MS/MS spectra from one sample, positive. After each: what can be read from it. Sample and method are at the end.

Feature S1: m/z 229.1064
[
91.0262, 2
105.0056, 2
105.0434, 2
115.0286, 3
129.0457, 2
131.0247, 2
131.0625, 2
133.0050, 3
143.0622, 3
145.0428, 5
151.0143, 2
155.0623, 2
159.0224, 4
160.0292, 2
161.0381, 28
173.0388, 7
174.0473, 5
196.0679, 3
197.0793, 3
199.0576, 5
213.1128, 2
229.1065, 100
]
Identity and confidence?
Losses from the precursor: CH4O to 197.0793. No formula scored well. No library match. Retention 4.7 min.

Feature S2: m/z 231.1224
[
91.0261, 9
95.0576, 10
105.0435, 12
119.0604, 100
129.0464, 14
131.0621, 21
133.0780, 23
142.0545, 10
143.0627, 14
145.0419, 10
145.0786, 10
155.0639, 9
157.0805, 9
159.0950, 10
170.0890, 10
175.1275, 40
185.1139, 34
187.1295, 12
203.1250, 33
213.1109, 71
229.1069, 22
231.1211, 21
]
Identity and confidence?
Losses from the precursor: H2O to 213.1109. By mass alone: 119.0604 C7H7N2+. No formula scored well. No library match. Retention 4.8 min.

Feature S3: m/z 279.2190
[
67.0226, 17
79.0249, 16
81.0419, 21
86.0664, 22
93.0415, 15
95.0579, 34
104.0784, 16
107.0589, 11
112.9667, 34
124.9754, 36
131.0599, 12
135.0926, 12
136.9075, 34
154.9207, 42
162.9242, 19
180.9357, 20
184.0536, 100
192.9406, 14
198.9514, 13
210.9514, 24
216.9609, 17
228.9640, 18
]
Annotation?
No formula scored well. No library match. Retention 4.8 min.

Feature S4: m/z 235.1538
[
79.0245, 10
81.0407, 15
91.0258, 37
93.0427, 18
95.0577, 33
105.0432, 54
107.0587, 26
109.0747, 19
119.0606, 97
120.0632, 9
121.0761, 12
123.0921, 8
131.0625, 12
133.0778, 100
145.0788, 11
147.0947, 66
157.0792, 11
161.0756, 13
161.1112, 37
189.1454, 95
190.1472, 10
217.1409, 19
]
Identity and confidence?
By mass alone: 123.0921 C7H11N2+, 121.0761 C7H9N2+, 119.0606 C7H7N2+. No formula scored well. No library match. Retention 5.0 min.

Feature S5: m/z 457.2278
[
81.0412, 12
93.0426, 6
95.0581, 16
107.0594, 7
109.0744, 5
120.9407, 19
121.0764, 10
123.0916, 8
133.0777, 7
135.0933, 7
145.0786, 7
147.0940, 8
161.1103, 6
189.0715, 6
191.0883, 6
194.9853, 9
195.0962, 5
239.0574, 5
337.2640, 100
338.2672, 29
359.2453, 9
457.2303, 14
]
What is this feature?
By mass alone: 123.0916 C7H11N2+, 121.0764 C7H9N2+. No formula scored well. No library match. Retention 5.0 min.

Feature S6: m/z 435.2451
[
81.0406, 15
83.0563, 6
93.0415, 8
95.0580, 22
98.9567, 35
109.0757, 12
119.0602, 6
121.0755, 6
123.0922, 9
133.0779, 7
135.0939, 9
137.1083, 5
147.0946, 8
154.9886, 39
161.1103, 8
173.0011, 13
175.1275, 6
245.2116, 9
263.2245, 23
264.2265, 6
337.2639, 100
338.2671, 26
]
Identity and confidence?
By mass alone: 123.0922 C7H11N2+, 121.0755 C7H9N2+, 119.0602 C7H7N2+, 109.0757 C6H9N2+. No formula scored well. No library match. Retention 5.1 min.

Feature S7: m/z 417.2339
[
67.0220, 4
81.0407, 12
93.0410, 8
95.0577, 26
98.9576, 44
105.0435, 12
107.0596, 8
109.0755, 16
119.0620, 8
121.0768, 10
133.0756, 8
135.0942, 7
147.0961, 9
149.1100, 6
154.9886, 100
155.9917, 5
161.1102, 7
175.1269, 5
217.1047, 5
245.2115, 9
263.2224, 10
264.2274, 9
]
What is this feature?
By mass alone: 133.0756 C8H9N2+, 109.0755 C6H9N2+, 107.0596 C6H7N2+. No formula scored well. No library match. Retention 5.1 min.

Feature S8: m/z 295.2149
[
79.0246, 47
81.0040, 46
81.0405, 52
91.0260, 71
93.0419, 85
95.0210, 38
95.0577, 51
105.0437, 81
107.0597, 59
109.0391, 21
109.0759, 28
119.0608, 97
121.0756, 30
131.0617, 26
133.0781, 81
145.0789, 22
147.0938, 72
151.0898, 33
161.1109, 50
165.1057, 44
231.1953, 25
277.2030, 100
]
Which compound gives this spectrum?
Losses from the precursor: H2O to 277.2030. By mass alone: 121.0756 C7H9N2+, 119.0608 C7H7N2+, 109.0759 C6H9N2+, 107.0597 C6H7N2+. No formula scored well. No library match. Retention 5.2 min.

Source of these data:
Species: Heterobasidion occidentale
MS platform: impact HD
Material: mushroom fruiting body tissue
Setting: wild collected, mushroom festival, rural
Extract: methanol
Dataset: Mount Pisgah Mushrooms 2019 Samples
